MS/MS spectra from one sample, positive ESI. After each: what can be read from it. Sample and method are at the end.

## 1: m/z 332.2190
56.0501 | 2; 70.0656 | 3; 72.0812 | 15 C4H10N+;
74.0605 | 8 C3H8NO+; 84.0446 | 3; 84.0811 | 3;
86.0967 | 11 C5H12N+; 101.0713 | 16 C4H9N2O+; 128.1076 | 6 C7H14NO+;
129.1027 | 7 C6H13N2O+; 130.0869 | 2; 132.1024 | 4;
157.1341 | 4 C8H17N2O+; 173.1291 | 100 C8H17N2O2+; 174.1325 | 8;
187.1449 | 18 C9H19N2O2+; 188.1484 | 2; 201.1243 | 25 C9H17N2O3+;
202.1277 | 3; 215.1397 | 5 C10H19N2O3+; 231.1708 | 3;
275.1111 | 3
Likely formula C15H29N3O5 ([M+H]+, ion C15H30N3O5+). Confidence 0.97. Observed at 126 s.
Chance of each structure for C15H29N3O5 [M+H]+: 0.20 Thr-Val-Leu, CC(C)CC(NC(=O)C(NC(=O)C(N)C(C)O)C(C)C)C(=O)O | 0.14 Thr-Val-Ile, CCC(C)C(NC(=O)C(NC(=O)C(N)C(C)O)C(C)C)C(=O)O | 0.66 none of these

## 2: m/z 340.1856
70.0656 | 11 C4H8N+; 72.0811 | 7 C4H10N+; 84.0810 | 8 C5H10N+;
86.0967 | 22 C5H12N+; 98.0967 | 5 C6H12N+; 120.0812 | 7 C8H10N+;
128.0323 | 9 C3H7NNaO3+; 129.1026 | 6 C6H13N2O+; 136.0762 | 8 C8H10NO+;
154.0844 | 6 C6H13NNaO2+; 156.0769 | 4 C6H10N3O2+; 164.0709 | 11 C9H10NO2+;
180.0660 | 4 C9H10NO3+; 180.1022 | 5 C10H14NO2+; 196.1340 | 5 C11H18NO2+;
197.0906 | 6 C7H14N2NaO3+; 211.1064 | 7 C8H16N2NaO3+; 223.1083 | 45 C11H15N2O3+;
223.1443 | 6 C12H19N2O2+; 224.0921 | 5 C11H14NO4+; 224.1117 | 4;
227.1010 | 47 C8H16N2NaO4+; 241.1163 | 4 C9H18N2NaO4+; 277.1555 | 9;
295.1658 | 6; 295.2019 | 5; 310.1742 | 5 C13H25N3NaO4+;
340.1851 | 100 C14H27N3NaO5+ precursor
Likely formula C14H27N3O5 ([M+Na]+, ion C14H27N3NaO5+). Confidence 0.89. Observed at 127 s.

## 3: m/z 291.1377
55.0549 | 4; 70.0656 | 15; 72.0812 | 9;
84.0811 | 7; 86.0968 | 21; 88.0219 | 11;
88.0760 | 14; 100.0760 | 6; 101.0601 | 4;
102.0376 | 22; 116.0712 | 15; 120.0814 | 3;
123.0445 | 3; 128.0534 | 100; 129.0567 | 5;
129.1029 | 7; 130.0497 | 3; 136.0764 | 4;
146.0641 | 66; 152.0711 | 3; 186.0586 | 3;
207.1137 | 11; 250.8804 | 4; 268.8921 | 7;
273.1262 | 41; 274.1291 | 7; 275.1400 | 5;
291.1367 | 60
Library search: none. No confident formula. Neutral losses: H2O to 273.1262. By mass alone: 129.1029 C6H13N2O+, 116.0712 C5H10NO2+, 100.0760 C5H10NO+, 88.0760 C4H10NO+, 86.0968 C5H12N+, 84.0811 C5H10N+, 72.0812 C4H10N+, 70.0656 C4H8N+. Commonly read as 86.0968 (leucine or isoleucine immonium), though other structures fit. Observed at 123 s.

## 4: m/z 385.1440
70.0656 | 6 C4H8N+; 86.0968 | 4 C5H12N+; 132.0120 | 5 C4H6NO2S+;
158.0274 | 4; 181.0866 | 92 C10H13O3+; 182.0901 | 8;
183.1021 | 3; 191.0950 | 5; 194.0406 | 11 C10H10O2S+•;
195.1024 | 6 C11H15O3+; 196.0561 | 10; 205.0867 | 4 C12H13O3+;
206.0816 | 4; 215.1397 | 4 C10H19N2O3+; 221.1051 | 11 C12H15NO3+•;
222.1132 | 11 C12H16NO3+; 225.0586 | 20 C11H13O3S+; 227.0743 | 14 C11H15O3S+;
237.0587 | 100 C12H13O3S+; 238.0618 | 14; 239.0745 | 4;
264.1236 | 3; 280.1006 | 3; 297.1566 | 5;
314.1066 | 10 C14H20NO5S+; 326.1066 | 29 C15H20NO5S+; 327.1098 | 7;
385.1441 | 10 C17H25N2O6S+ precursor
Likely formula C17H24N2O6S ([M+H]+, ion C17H25N2O6S+). Confidence 0.72. Observed at 121 s.

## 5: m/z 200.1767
55.0548 | 3; 60.0562 | 6; 69.0704 | 15 C5H9+;
70.0657 | 3; 72.0812 | 5 C4H10N+; 73.0652 | 15 C4H9O+;
86.0967 | 27 C5H12N+; 88.9687 | 4; 90.0916 | 25 C4H12NO+;
107.9508 | 3; 115.9797 | 11; 116.9750 | 4;
126.1283 | 11 C8H16N+; 128.9512 | 15; 131.9749 | 19;
132.1137 | 100 C5H14N3O+; 132.9701 | 6; 133.1169 | 5;
135.9462 | 6; 146.9618 | 3; 149.9854 | 2;
156.0481 | 2; 158.9616 | 4; 159.9695 | 11;
160.9649 | 3; 177.9802 | 3; 183.0658 | 3;
200.1766 | 97 C10H22N3O+ precursor
Likely formula C10H21N3O ([M+H]+, ion C10H22N3O+). Confidence 0.74. Observed at 126 s.
Chance of each structure for C10H21N3O [M+H]+: 0.12 CC(C)=CCN(CCCCO)C(=N)N (in silico) | 0.88 none of these

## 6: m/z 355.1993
70.0657 | 5 C4H8N+; 72.0812 | 3 C4H10N+; 84.0812 | 3 C5H10N+;
86.0968 | 3 C5H12N+; 87.0443 | 2 C4H7O2+; 101.0602 | 3 C5H9O2+;
102.0555 | 2 C4H8NO2+; 103.0393 | 12 C4H7O3+; 103.0756 | 1 C5H11O2+;
110.0718 | 2 C5H8N3+; 114.1553 | 1; 116.0715 | 2 C5H10NO2+;
127.0875 | 1 C6H11N2O+; 129.1030 | 3 C6H13N2O+; 130.0871 | 4 C6H12NO2+;
136.0765 | 2 C8H10NO+; 147.0655 | 2 C6H11O4+; 163.0972 | 2 C7H15O4+;
178.0737 | 2 C9H10N2O2+•; 191.0927 | 2; 196.0980 | 2 C10H14NO3+;
210.1131 | 2 C11H16NO3+; 237.1236 | 2 C12H17N2O3+; 238.1553 | 2 C12H20N3O2+;
265.1291 | 8; 297.0933 | 5; 311.1353 | 2 C13H19N4O5+;
355.1989 | 100 C16H27N4O5+ precursor
Best ion formula, uncertain: C16H27N4O5+. A better scan would help confirm this. Confidence 0.66. Observed at 119 s.

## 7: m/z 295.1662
55.0549 | 8 C4H7+; 70.0655 | 10 C4H8N+; 72.0812 | 4 C4H10N+;
84.0811 | 17 C5H10N+; 86.0969 | 15 C5H12N+; 87.0443 | 5 C4H7O2+;
89.0599 | 9; 91.8883 | 5; 95.0606 | 5 C5H7N2+;
101.0600 | 12 C5H9O2+; 103.0393 | 15 C4H7O3+; 112.0761 | 5 C6H10NO+;
116.0710 | 6 C5H10NO2+; 119.0496 | 6 C8H7O+; 120.0812 | 23 C8H10N+;
129.1027 | 4; 130.0868 | 11 C6H12NO2+; 132.0484 | 4;
136.0764 | 100 C8H10NO+; 137.0798 | 6; 144.1024 | 5 C7H14NO2+;
150.0779 | 8; 166.1230 | 4 C10H16NO+; 195.1138 | 16 C10H15N2O2+;
196.1086 | 6; 232.9234 | 6; 277.1553 | 4 C15H21N2O3+;
295.1658 | 97 C15H23N2O4+ precursor
Likely H-Tyr-Ile-OH, CCC(C)C(NC(=O)C(N)Cc1ccc(O)cc1)C(=O)O or a close isomer (C15H22N2O4, [M+H]+). Likely class: Carboxylic acids and derivatives. Confidence 0.83. Observed at 121 s.
Chance of each structure for C15H22N2O4 [M+H]+: 0.32 H-Tyr-Ile-OH, CCC(C)C(NC(=O)C(N)Cc1ccc(O)cc1)C(=O)O | 0.08 2-(6-aminohexanoylamino)-3-(4-hydroxyphenyl)propanoic acid, NCCCCCC(=O)NC(Cc1ccc(O)cc1)C(=O)O | 0.08 H-Tyr-Leu-OH, CC(C)CC(NC(=O)C(N)Cc1ccc(O)cc1)C(=O)O | 0.52 none of these

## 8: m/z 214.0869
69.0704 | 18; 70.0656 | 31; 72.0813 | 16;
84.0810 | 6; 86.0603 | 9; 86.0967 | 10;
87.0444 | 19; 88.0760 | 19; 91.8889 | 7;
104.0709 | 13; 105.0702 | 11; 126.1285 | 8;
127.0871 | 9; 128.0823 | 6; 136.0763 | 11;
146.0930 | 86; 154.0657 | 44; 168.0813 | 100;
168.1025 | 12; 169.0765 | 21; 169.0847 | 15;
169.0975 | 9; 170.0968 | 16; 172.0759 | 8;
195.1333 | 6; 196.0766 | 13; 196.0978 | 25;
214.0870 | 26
Composition C13H12NO2+; not identified further. A better scan would help confirm this. Observed at 127 s.

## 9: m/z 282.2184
55.0549 | 8 C4H7+; 70.0656 | 15 C4H8N+; 82.0654 | 22 C5H8N+;
84.0811 | 9 C5H10N+; 88.0760 | 7 C4H10NO+; 89.0599 | 18;
100.0760 | 100 C5H10NO+; 110.0968 | 13 C7H12N+; 112.1125 | 19 C7H14N+;
116.0711 | 9 C5H10NO2+; 120.0812 | 66 C8H10N+; 121.0846 | 21;
124.1126 | 8 C8H14N+; 133.0867 | 9; 134.0818 | 31;
140.0688 | 33; 165.1029 | 14 C9H13N2O+; 166.0870 | 21 C9H12NO2+;
166.0981 | 11 C8H12N3O+; 183.1501 | 9 C10H19N2O+; 197.1660 | 27 C11H21N2O+;
209.1655 | 12 C12H21N2O+; 236.1765 | 11 C13H22N3O+; 239.1758 | 8 C13H23N2O2+;
241.0823 | 8; 265.1550 | 12; 269.0777 | 32;
282.2184 | 76 C15H28N3O2+ precursor
Composition C15H28N3O2+; not identified further. A better scan would help confirm this. Confidence 0.91. Observed at 119 s.

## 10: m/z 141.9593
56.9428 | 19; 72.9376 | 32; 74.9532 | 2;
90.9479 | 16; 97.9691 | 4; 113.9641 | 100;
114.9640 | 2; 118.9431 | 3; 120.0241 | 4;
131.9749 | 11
Reads as inorganic or metal-containing ion. Confidence 0.80. Observed at 126 s.

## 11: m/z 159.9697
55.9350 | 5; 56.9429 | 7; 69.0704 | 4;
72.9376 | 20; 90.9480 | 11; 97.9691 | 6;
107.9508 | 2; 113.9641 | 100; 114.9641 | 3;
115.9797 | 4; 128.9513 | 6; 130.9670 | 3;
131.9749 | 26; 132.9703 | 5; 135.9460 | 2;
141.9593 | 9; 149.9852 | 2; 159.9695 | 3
Reads as inorganic or metal-containing ion. Confidence 0.80. Observed at 123 s.

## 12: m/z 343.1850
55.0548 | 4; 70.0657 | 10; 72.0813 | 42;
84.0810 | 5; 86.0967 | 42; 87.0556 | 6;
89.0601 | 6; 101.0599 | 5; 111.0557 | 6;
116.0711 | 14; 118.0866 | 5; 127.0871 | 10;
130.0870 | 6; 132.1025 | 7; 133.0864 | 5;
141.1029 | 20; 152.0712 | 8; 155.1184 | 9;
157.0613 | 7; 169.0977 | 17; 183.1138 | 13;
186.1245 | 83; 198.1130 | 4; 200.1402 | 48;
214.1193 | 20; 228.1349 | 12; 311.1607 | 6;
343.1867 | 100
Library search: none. No confident formula. By mass alone: 169.0977 C8H13N2O2+, 157.0613 C6H9N2O3+, 155.1184 C8H15N2O+, 152.0712 C8H10NO2+, 141.1029 C7H13N2O+, 133.0864 C6H13O3+, 132.1025 C6H14NO2+, 130.0870 C6H12NO2+, 127.0871 C6H11N2O+, 118.0866 C5H12NO2+, 116.0711 C5H10NO2+, 111.0557 C5H7N2O+, 101.0599 C5H9O2+, 89.0601 C4H9O2+, 87.0556 C3H7N2O+, 86.0967 C5H12N+, 84.0810 C5H10N+, 72.0813 C4H10N+, 70.0657 C4H8N+. Commonly read as 86.0967 (leucine or isoleucine immonium), though other structures fit. Observed at 127 s.

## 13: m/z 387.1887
56.0501 | 2 C3H6N+; 70.0656 | 7 C4H8N+; 72.0812 | 6 C4H10N+;
74.0605 | 2 C3H8NO+; 84.0446 | 2 C4H6NO+; 84.0811 | 7 C5H10N+;
86.0967 | 10 C5H12N+; 89.0598 | 2 C4H9O2+; 100.0759 | 3 C5H10NO+;
101.0601 | 5 C5H9O2+; 110.0715 | 4 C5H8N3+; 118.0867 | 3 C5H12NO2+;
120.0811 | 2 C8H10N+; 129.1027 | 3 C6H13N2O+; 130.0866 | 2 C6H12NO2+;
132.0659 | 3 C5H10NO3+; 136.0762 | 2 C8H10NO+; 144.1023 | 10 C7H14NO2+;
204.1010 | 2; 231.1132 | 2 C13H15N2O2+; 245.1504 | 7 C11H21N2O4+;
259.1291 | 3 C11H19N2O5+; 279.1459 | 2 C13H19N4O3+; 297.1565 | 22 C13H21N4O4+;
298.1598 | 4; 339.1667 | 2 C15H23N4O5+; 369.1784 | 3 C16H25N4O6+;
387.1883 | 100 C16H27N4O7+ precursor
Best ion formula, uncertain: C16H27N4O7+. Confidence 0.81. Observed at 124 s.

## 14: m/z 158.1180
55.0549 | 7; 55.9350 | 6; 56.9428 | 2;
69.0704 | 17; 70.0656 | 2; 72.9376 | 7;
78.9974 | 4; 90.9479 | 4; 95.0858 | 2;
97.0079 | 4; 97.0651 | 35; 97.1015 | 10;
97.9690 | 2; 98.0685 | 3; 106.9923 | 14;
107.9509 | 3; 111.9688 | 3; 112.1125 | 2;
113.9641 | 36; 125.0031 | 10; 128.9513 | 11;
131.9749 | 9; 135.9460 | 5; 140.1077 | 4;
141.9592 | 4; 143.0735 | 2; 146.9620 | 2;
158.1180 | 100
Likely formula C8H15NO2 ([M+H]+, ion C8H16NO2+). Observed at 124 s.

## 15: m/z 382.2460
70.0656 | 5 C4H8N+; 72.0812 | 6 C4H10N+; 84.0811 | 6 C5H10N+;
86.0968 | 14 C5H12N+; 87.1001 | 2; 110.0717 | 100 C5H8N3+;
111.0750 | 6; 120.0812 | 3; 129.1028 | 4;
130.0869 | 2; 136.0765 | 5 C8H10NO+; 138.0668 | 8 C6H8N3O+;
178.1346 | 16 C10H16N3+; 206.1298 | 4; 223.1559 | 47 C11H19N4O+;
224.1591 | 5; 234.1245 | 5 C12H16N3O2+; 235.1282 | 2;
245.1866 | 7 C12H25N2O3+; 251.1509 | 51 C12H19N4O2+; 252.1546 | 8;
346.2242 | 5 C18H28N5O2+; 382.2456 | 15 C18H32N5O4+ precursor
Tentatively CCC(C)C(NC(=O)C(NC(=O)C(N)Cc1cnc[nH]1)C(C)CC)C(=O)O or a related isomer (C18H31N5O4, [M+H]+). Likely class: Polypeptides. Confidence 0.52. Observed at 125 s.
Chance of each structure for C18H31N5O4 [M+H]+: 0.16 CC(C)CC(NC(=O)C(CC(C)C)NC(=O)C(N)Cc1cnc[nH]1)C(=O)O | 0.08 CCC(C)C(NC(=O)C(CC(C)C)NC(=O)C(N)Cc1cnc[nH]1)C(=O)O | 0.08 CCC(C)C(NC(=O)C(NC(=O)C(N)Cc1cnc[nH]1)C(C)CC)C(=O)O | 0.06 CCC(C)C(NC(=O)C(N)Cc1cnc[nH]1)C(=O)NC(CC(C)C)C(=O)O | 0.62 none of these

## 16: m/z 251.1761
55.0549 | 7 C4H7+; 70.0657 | 2 C4H8N+; 84.0810 | 3 C5H10N+;
86.0967 | 4 C5H12N+; 101.0600 | 10 C5H9O2+; 105.0703 | 2 C8H9+;
110.0713 | 1; 116.0710 | 3 C5H10NO2+; 118.0867 | 1 C5H12NO2+;
120.0811 | 2 C8H10N+; 126.1281 | 1 C8H16N+; 129.1027 | 2 C6H13N2O+;
133.0657 | 1 C9H9O+; 134.0607 | 1 C8H8NO+; 150.0551 | 2 C8H8NO2+;
151.1236 | 16 C9H15N2+; 152.0710 | 5 C8H10NO2+; 152.1264 | 1;
165.0663 | 4 C8H9N2O2+; 192.1026 | 1 C11H14NO2+; 207.0885 | 4;
207.1136 | 1 C11H15N2O2+; 211.9416 | 2; 229.9290 | 2;
233.1292 | 1; 235.1082 | 2; 235.1443 | 1 C13H19N2O2+;
251.1760 | 100 C14H23N2O2+ precursor
Best ion formula, uncertain: C14H23N2O2+. Confidence 0.77. Observed at 122 s.

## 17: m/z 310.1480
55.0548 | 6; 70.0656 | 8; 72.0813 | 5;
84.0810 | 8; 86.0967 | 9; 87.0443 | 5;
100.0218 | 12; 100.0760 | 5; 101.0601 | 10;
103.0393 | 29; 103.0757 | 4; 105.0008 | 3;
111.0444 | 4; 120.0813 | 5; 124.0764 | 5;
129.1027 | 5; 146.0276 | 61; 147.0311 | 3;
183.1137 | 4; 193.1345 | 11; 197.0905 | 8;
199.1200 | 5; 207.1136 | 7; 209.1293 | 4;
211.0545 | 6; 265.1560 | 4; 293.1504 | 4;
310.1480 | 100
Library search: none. Candidate ion formulas, none certain: C16H24NO3S+, score 0.41. By mass alone: 129.1027 C6H13N2O+, 124.0764 C7H10NO+, 120.0813 C8H10N+, 111.0444 C6H7O2+, 103.0757 C5H11O2+, 103.0393 C4H7O3+, 101.0601 C5H9O2+, 100.0760 C5H10NO+, 87.0443 C4H7O2+, 86.0967 C5H12N+, 84.0810 C5H10N+, 72.0813 C4H10N+, 70.0656 C4H8N+, 55.0548 C4H7+. Observed at 124 s.

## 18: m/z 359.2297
70.0656 | 5 C4H8N+; 72.0812 | 26 C4H10N+; 83.0607 | 4;
84.0447 | 4; 84.0810 | 4 C5H10N+; 86.0604 | 7 C4H8NO+;
86.0967 | 100 C5H12N+; 87.0444 | 14 C4H7O2+; 87.1001 | 5;
116.0711 | 5 C5H10NO2+; 129.1028 | 4; 132.1026 | 21 C6H14NO2+;
143.1185 | 16 C7H15N2O+; 155.1185 | 4 C8H15N2O+; 157.0977 | 9 C7H13N2O2+;
171.1134 | 8 C8H15N2O2+; 182.1297 | 19 C9H16N3O+; 183.1136 | 20 C9H15N2O2+;
185.1658 | 5 C10H21N2O+; 200.1039 | 4; 200.1403 | 10 C9H18N3O2+;
203.1398 | 12 C9H19N2O3+; 210.1247 | 7 C10H16N3O2+; 225.1602 | 6 C12H21N2O2+;
228.1347 | 4 C10H18N3O3+; 239.1029 | 6; 270.1821 | 6 C13H24N3O3+;
341.2192 | 8 C16H29N4O4+
Tentatively Gln-Val-Leu, CC(C)CC(NC(=O)C(NC(=O)C(N)CCC(N)=O)C(C)C)C(=O)O or a related isomer (C16H30N4O5, [M+H]+). Confidence 0.51. Observed at 122 s.
Chance of each structure for C16H30N4O5 [M+H]+: 0.33 Gln-Val-Leu, CC(C)CC(NC(=O)C(NC(=O)C(N)CCC(N)=O)C(C)C)C(=O)O | 0.12 Gln-Val-Ile, CCC(C)C(NC(=O)C(NC(=O)C(N)CCC(N)=O)C(C)C)C(=O)O | 0.55 none of these

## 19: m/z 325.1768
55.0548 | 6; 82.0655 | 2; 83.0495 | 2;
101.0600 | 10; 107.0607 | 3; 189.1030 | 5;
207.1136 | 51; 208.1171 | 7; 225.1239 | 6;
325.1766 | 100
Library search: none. Candidate ion formulas, none certain: C16H25N2O5+, score 0.87. The first would be C16H24N2O5 as [M+H]+. Under C16H25N2O5+: fragment formulas: 225.1239 C11H17N2O3+, 207.1136 C11H15N2O2+, 189.1030 C11H13N2O+, 107.0607 C6H7N2+, 101.0600 C5H9O2+, 83.0495 C5H7O+, 55.0548 C4H7+. Observed at 126 s.

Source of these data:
Organism or sample type: Homo sapiens
Mass spectrometer: Q Exactive
This injection: treatment: vegan diet; extract: methanol-water (1:1); material form: aqueous; method: Q Exactive, C18 reverse phase, positive mode; material: feces
Title: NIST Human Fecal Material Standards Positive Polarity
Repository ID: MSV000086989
